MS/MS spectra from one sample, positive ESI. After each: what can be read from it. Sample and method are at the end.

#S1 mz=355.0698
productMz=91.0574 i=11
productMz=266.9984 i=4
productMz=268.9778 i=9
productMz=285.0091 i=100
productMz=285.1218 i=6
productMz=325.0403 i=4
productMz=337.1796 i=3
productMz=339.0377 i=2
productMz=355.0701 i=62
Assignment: Reads as siloxane background ion. It comes off at 527 s.

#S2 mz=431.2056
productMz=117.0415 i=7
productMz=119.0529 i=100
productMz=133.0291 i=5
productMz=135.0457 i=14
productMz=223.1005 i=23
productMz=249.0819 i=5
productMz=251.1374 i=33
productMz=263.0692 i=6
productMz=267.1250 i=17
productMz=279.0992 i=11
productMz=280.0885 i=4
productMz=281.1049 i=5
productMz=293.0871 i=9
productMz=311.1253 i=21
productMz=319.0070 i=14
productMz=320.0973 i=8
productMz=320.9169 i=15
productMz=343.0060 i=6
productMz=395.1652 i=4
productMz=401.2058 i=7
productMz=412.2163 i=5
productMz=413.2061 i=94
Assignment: Composition C24H31O7+; not identified further. This scan alone may not settle the call. Some main peaks are unassigned, so the spectrum may be mixed. It comes off at 530 s.

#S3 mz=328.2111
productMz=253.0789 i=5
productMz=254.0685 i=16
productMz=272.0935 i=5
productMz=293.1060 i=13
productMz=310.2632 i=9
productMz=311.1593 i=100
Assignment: Best ion formula, uncertain: C17H30NO5+. This scan alone may not settle the call. Some main peaks are unassigned, so the spectrum may be mixed. It comes off at 538 s.

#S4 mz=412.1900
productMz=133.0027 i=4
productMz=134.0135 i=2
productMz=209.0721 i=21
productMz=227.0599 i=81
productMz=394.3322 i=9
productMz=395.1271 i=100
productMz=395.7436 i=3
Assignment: Best ion formula, uncertain: C21H31ClNO5+. This scan alone may not settle the call. Some main peaks are unassigned, so the spectrum may be mixed. It comes off at 544 s.

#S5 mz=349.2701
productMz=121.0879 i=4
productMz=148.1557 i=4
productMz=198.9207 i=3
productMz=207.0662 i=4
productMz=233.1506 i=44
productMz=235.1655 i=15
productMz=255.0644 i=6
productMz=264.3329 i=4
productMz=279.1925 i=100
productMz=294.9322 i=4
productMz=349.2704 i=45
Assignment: Ranked ion formulas (unconfirmed): C20H38NaO3+, score 0.11. It comes off at 551 s.

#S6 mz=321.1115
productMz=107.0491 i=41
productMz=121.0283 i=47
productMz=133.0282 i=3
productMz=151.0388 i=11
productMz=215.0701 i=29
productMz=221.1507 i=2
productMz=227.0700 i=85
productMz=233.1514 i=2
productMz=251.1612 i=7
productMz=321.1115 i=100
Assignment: Likely formula C20H16O4 ([M+H]+, ion C20H17O4+). It comes off at 553 s.

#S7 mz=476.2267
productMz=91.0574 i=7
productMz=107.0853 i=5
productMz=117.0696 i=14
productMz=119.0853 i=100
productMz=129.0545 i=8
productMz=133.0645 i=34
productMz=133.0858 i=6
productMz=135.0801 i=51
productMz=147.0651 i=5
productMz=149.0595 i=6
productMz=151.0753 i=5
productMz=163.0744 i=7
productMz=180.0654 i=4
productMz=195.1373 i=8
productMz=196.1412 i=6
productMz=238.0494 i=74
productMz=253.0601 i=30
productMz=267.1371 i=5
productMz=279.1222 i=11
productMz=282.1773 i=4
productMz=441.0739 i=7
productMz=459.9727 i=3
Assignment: Small ions: 129.0545 C6H9O3+, 119.0853 C9H11+, 117.0696 C9H9+. It comes off at 555 s.

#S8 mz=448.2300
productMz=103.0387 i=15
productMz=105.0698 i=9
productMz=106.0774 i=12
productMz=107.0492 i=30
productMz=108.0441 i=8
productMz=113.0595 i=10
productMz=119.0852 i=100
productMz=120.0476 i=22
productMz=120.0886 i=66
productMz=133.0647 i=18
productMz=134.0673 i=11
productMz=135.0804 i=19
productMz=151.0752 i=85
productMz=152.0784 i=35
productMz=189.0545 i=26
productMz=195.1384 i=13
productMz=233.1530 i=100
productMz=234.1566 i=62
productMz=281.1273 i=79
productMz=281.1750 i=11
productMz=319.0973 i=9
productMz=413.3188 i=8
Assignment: Likely formula C24H30O7 ([M+NH4]+, ion C24H34NO7+). Likely class: Benzene and substituted derivatives. This scan alone may not settle the call. It comes off at 558 s.

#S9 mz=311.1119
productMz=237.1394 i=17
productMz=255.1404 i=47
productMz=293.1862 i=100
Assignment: Composition C15H19O7+; not identified further. This scan alone may not settle the call. Some main peaks are unassigned, so the spectrum may be mixed. It comes off at 561 s.

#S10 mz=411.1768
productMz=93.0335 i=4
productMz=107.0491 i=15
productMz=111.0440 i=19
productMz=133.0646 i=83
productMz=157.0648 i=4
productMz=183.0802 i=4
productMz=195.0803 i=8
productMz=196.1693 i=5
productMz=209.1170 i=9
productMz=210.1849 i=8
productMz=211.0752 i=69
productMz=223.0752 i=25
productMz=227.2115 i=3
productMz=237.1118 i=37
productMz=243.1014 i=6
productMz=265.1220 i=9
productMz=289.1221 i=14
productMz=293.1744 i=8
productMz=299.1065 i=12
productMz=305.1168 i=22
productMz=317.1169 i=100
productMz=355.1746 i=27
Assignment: Small ions: 111.0440 C6H7O2+, 107.0491 C7H7O+. It comes off at 561 s.

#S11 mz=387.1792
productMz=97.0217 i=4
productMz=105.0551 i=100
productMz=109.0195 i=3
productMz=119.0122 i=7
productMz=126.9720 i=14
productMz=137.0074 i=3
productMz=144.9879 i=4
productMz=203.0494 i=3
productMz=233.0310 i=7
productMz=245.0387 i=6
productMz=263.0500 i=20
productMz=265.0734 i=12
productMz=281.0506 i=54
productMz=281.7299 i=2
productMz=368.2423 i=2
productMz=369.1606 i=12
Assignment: Best ion formula, uncertain: C22H27O6+. This scan alone may not settle the call. Some main peaks are unassigned, so the spectrum may be mixed. It comes off at 565 s.

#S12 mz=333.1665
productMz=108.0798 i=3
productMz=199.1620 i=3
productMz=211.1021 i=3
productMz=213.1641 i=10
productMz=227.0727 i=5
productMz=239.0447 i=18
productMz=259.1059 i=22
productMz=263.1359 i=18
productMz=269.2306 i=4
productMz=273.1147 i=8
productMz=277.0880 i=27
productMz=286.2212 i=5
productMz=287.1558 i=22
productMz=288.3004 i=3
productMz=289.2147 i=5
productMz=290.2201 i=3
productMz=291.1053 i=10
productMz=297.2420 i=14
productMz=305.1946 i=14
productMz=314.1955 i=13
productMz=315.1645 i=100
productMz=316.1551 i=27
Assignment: Best ion formula, uncertain: C17H26NaO5+. This scan alone may not settle the call. Some main peaks are unassigned, so the spectrum may be mixed. It comes off at 566 s.

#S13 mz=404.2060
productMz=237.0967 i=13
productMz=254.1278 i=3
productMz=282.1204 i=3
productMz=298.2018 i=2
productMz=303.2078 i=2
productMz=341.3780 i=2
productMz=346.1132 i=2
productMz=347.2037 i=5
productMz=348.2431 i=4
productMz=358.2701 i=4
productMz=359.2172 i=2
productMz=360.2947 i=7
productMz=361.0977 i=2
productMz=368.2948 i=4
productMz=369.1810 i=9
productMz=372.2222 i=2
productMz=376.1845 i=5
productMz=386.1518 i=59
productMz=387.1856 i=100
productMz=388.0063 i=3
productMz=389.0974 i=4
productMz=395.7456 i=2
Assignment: Best ion formula, uncertain: C22H30NO6+. This scan alone may not settle the call. Some main peaks are unassigned, so the spectrum may be mixed. It comes off at 567 s.

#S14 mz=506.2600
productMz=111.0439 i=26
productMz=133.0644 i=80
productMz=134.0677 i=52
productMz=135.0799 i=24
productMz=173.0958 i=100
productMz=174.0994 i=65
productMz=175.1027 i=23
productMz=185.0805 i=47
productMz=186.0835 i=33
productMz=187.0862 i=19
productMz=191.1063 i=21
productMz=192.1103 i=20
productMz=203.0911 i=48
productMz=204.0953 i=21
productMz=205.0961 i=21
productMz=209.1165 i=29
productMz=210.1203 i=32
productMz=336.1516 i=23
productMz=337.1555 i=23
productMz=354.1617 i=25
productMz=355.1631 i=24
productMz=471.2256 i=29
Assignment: Small ions: 111.0439 C6H7O2+. It comes off at 567 s.

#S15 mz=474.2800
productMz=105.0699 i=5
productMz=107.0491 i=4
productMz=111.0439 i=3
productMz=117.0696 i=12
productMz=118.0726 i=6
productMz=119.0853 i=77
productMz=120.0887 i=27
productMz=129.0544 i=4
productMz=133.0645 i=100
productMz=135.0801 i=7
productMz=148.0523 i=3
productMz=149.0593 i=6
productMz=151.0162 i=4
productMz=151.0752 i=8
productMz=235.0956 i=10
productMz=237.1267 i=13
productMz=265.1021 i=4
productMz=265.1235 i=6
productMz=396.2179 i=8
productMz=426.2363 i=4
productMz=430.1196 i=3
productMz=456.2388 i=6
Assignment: Ranked ion formulas (unconfirmed): C22H40N3O8+, score 0.19. Small ions: 119.0853 C9H11+, 117.0696 C9H9+. It comes off at 568 s.

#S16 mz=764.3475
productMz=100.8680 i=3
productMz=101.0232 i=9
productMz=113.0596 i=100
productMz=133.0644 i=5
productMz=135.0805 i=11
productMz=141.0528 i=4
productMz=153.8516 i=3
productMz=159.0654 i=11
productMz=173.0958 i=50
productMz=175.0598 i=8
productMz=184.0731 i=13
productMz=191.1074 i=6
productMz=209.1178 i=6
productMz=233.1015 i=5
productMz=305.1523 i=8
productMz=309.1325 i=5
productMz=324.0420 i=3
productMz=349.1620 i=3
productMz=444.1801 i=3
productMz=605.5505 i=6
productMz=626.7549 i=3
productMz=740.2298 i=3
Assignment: Likely formula C38H50O15 ([M+NH4]+, ion C38H54NO15+). It comes off at 572 s.

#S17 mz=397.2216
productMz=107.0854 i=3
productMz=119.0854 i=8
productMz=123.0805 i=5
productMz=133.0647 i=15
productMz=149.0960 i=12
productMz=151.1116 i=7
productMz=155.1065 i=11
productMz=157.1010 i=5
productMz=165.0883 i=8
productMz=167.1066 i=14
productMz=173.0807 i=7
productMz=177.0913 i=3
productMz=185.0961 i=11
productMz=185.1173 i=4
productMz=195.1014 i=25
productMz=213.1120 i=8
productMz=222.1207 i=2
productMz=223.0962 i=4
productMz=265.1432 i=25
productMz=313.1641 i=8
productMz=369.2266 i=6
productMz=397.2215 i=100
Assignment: Best ion formula, uncertain: C21H33O7+. It comes off at 575 s.

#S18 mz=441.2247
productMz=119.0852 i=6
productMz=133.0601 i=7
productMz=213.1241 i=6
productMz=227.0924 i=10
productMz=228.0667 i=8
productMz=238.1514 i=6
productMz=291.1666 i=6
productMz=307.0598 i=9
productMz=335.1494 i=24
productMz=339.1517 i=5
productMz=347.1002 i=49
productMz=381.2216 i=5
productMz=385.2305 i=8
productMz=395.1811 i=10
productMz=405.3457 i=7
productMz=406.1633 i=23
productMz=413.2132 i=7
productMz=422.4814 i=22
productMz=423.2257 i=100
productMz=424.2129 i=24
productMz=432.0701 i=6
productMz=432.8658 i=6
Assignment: Best ion formula, uncertain: C24H34NaO6+. This scan alone may not settle the call. Some main peaks are unassigned, so the spectrum may be mixed. It comes off at 578 s.

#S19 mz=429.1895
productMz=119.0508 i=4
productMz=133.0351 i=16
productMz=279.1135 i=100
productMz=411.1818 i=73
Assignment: Composition C24H29O7+; not identified further. This scan alone may not settle the call. Some main peaks are unassigned, so the spectrum may be mixed. It comes off at 579 s.

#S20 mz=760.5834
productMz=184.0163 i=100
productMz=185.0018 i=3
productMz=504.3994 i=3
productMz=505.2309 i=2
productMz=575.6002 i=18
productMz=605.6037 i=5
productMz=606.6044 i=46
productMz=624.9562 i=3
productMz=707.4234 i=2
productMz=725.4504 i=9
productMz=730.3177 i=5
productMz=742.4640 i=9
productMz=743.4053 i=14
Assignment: A weak lead: PC 34:1, C42H82NO8P, [M+H]+. It comes off at 584 s.

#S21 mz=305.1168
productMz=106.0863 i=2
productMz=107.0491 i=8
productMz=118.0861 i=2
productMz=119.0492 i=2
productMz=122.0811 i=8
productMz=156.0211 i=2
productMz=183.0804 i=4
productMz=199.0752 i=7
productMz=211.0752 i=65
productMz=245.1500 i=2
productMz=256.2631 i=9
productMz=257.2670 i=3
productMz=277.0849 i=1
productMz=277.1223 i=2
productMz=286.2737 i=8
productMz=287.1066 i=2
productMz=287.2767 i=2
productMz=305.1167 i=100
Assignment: Likely formula C20H16O3 ([M+H]+, ion C20H17O3+). It comes off at 590 s.
Structure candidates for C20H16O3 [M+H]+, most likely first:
  4-[2,2-bis(4-hydroxyphenyl)ethenyl]phenol, Oc1ccc(C=C(c2ccc(O)cc2)c2ccc(O)cc2)cc1, p=0.19
  Cc1cc(C(=C2C=CC(=O)C=C2)c2ccc(O)cc2)ccc1O, p=0.14
  other, p=0.67

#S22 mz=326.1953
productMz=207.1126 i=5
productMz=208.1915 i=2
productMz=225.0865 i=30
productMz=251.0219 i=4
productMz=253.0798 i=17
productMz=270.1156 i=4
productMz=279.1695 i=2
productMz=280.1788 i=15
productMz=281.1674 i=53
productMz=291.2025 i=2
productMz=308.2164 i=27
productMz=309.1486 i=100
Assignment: Composition C17H28NO5+; not identified further. This scan alone may not settle the call. Some main peaks are unassigned, so the spectrum may be mixed. It comes off at 593 s.

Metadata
Sample origin: Homo sapiens
MS platform: LTQ Orbitrap Velos
Preparation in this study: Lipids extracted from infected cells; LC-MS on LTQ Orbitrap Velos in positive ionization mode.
This injection: method: lipidomics, positive ionization, LTQ Orbitrap Velos; material: cells; strain: 2B4; dose: MOI 5; treatment: mock infection; time: 60 h post-infection
Project: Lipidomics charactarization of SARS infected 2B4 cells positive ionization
Tags: proteomics
